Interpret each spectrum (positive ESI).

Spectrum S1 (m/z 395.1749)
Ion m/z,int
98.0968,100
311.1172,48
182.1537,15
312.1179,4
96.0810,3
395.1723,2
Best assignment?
Low-mass fragments fit 98.0968 C6H12N+. No formula scored well. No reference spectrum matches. Retention 651 s.

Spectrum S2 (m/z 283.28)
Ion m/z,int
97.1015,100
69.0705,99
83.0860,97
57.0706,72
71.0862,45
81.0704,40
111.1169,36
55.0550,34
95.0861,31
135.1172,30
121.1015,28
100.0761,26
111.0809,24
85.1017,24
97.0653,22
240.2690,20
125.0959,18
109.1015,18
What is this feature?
Low-mass fragments fit 83.0860 C6H11+, 81.0704 C6H9+, 71.0862 C5H11+. No formula scored well. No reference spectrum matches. Retention 652 s.

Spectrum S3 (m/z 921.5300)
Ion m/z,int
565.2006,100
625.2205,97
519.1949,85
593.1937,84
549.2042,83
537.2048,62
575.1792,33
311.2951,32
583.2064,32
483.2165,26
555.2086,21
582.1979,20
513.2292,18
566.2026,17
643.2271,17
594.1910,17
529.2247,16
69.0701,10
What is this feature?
Low-mass fragments fit 69.0701 C5H9+. No formula scored well. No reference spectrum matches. Retention 650 s.

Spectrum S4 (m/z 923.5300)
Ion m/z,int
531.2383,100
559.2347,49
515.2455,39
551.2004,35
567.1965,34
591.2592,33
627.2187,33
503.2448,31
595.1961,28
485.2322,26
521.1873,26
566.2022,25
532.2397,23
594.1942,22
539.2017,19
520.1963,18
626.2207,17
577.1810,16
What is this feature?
No formula scored well. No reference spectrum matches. Retention 649 s.

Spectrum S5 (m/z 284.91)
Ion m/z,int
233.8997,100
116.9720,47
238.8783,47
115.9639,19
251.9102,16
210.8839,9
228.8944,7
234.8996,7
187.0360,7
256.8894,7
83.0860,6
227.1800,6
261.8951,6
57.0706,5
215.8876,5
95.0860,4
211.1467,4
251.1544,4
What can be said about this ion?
Reads as inorganic or metal-containing ion. (p = 0.80). Retention 648 s.

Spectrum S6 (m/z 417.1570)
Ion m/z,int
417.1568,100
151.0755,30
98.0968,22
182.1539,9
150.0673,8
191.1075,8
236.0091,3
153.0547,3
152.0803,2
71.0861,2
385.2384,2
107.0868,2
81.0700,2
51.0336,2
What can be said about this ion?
Low-mass fragments fit 153.0547 C8H9O3+, 98.0968 C6H12N+, 81.0700 C6H9+, 71.0861 C5H11+. No formula scored well. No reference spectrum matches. Retention 650 s.

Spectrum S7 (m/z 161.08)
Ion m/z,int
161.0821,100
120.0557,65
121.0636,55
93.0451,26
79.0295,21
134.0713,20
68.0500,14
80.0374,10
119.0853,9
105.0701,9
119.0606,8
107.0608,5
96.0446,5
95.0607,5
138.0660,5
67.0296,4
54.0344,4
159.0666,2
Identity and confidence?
Low-mass fragments fit 107.0608 C6H7N2+, 96.0446 C5H6NO+, 95.0607 C5H7N2+, 93.0451 C5H5N2+, 79.0295 C4H3N2+, 68.0500 C4H6N+, 67.0296 C3H3N2+, 54.0344 C3H4N+. No formula scored well. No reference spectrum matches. Retention 652 s.

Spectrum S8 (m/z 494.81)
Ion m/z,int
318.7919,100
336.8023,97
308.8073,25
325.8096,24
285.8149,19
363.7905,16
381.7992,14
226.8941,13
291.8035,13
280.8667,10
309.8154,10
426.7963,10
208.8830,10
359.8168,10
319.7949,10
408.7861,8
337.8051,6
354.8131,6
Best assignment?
Reads as inorganic or metal-containing ion. (p = 0.80). Retention 653 s.

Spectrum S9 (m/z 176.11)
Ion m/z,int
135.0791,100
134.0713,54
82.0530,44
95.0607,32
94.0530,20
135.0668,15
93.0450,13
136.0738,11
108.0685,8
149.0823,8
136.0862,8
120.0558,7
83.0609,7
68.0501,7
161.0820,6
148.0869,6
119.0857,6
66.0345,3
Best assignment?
No formula scored well. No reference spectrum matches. Retention 654 s.

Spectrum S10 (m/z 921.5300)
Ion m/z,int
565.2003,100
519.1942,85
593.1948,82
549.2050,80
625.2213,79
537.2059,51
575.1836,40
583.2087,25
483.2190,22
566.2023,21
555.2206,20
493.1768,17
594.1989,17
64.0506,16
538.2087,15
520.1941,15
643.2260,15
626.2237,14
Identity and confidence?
No formula scored well. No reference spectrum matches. Retention 653 s.

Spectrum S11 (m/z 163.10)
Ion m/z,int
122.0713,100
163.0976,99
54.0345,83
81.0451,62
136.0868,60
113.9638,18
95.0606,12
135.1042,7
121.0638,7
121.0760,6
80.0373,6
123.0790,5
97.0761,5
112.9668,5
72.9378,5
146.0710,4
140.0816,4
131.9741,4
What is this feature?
Low-mass fragments fit 95.0606 C5H7N2+, 81.0451 C4H5N2+. No formula scored well. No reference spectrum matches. Retention 648 s.

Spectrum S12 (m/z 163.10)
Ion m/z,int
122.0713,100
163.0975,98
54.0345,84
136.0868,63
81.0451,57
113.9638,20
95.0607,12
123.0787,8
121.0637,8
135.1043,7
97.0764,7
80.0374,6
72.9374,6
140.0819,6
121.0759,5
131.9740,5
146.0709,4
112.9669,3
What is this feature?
Low-mass fragments fit 95.0607 C5H7N2+, 81.0451 C4H5N2+. No formula scored well. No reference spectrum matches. Retention 651 s.

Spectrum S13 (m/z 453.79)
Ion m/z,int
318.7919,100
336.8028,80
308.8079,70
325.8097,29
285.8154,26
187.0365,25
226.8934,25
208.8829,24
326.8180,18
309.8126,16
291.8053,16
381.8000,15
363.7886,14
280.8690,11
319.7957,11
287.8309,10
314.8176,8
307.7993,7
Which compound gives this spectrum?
Reads as inorganic or metal-containing ion. (p = 0.80). Retention 652 s.

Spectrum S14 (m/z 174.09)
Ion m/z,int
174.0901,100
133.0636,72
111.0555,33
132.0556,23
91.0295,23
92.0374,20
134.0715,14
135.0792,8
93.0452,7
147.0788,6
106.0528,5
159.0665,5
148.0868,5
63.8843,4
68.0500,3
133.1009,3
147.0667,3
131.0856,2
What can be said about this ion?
Low-mass fragments fit 159.0665 C8H7N4+, 134.0715 C7H8N3+, 132.0556 C7H6N3+. No formula scored well. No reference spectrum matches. Retention 653 s.

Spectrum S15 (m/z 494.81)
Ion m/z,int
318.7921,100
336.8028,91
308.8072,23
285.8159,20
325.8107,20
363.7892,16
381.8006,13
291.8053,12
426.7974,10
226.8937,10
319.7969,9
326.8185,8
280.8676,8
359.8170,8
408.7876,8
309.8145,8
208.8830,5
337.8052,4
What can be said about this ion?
Reads as inorganic or metal-containing ion. (p = 0.80). Retention 649 s.

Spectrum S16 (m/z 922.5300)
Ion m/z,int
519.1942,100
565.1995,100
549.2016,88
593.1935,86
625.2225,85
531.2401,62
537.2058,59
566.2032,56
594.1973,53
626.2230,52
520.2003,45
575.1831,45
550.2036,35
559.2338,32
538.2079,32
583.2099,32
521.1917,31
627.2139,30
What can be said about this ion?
No formula scored well. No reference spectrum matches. Retention 651 s.

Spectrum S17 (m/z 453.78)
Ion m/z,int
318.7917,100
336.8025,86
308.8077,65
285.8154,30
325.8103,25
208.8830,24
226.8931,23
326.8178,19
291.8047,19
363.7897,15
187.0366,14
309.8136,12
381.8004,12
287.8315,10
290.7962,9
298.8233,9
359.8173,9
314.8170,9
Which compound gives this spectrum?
Reads as inorganic or metal-containing ion. (p = 0.80). Retention 649 s.

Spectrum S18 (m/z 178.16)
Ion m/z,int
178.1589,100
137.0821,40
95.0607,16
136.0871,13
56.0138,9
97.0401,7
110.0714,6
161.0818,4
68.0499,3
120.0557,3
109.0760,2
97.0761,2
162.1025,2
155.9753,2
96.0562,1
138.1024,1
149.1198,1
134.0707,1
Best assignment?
Low-mass fragments fit 68.0499 C4H6N+. No formula scored well. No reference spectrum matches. Retention 649 s.

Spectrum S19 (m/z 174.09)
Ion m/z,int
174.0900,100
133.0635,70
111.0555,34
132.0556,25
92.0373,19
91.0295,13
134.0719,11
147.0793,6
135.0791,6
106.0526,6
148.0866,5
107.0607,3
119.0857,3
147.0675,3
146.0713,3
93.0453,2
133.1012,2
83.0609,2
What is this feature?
Low-mass fragments fit 134.0719 C7H8N3+, 132.0556 C7H6N3+. No formula scored well. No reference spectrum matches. Retention 649 s.

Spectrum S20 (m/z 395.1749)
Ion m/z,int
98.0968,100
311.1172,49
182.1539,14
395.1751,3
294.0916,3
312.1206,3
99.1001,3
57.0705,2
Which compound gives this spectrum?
Low-mass fragments fit 98.0968 C6H12N+. No formula scored well. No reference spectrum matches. Retention 654 s.

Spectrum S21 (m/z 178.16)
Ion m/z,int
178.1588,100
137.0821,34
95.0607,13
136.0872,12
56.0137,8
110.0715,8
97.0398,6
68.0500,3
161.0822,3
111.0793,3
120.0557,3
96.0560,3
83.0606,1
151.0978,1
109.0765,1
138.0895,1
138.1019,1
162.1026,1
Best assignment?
Low-mass fragments fit 68.0500 C4H6N+. No formula scored well. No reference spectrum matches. Retention 654 s.

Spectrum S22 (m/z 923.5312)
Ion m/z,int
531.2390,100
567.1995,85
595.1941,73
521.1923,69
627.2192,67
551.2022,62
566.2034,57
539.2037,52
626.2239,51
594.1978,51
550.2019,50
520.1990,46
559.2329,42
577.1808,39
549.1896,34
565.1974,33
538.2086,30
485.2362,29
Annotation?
No formula scored well. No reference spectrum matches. Retention 653 s.

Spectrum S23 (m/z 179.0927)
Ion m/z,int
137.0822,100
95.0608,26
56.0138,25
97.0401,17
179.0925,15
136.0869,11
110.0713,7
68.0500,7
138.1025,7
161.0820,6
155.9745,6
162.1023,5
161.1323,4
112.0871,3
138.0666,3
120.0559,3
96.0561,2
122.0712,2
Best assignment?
Low-mass fragments fit 161.0820 C8H9N4+, 137.0822 C6H9N4+, 136.0869 C7H10N3+, 110.0713 C5H8N3+, 97.0401 C4H5N2O+, 95.0608 C5H7N2+, 68.0500 C4H6N+. No formula scored well. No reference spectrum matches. Retention 651 s.

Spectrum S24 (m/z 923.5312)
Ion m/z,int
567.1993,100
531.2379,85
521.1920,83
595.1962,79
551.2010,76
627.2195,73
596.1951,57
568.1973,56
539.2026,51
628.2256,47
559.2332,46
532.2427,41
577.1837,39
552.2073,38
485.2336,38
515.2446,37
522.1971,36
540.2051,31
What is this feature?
No formula scored well. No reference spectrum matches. Retention 654 s.

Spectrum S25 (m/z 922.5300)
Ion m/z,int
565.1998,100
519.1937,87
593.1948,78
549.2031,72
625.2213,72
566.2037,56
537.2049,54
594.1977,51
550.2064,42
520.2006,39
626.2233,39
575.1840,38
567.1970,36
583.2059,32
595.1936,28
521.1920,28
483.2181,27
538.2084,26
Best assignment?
No formula scored well. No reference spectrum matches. Retention 655 s.

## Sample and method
Organism or sample type: Euphorbiaceae
Acquired on: Q-Exactive Plus
Study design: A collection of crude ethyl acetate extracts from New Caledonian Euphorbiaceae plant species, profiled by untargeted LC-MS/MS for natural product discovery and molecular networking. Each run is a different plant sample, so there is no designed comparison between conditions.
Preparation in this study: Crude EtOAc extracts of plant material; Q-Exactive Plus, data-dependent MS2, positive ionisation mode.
Extract: ethyl acetate
Material: plant crude extract
Setting: New Caledonia
Method: Q-Exactive Plus, ddMS2, positive mode
Project: New Caledonian Euphorbiaceae part1
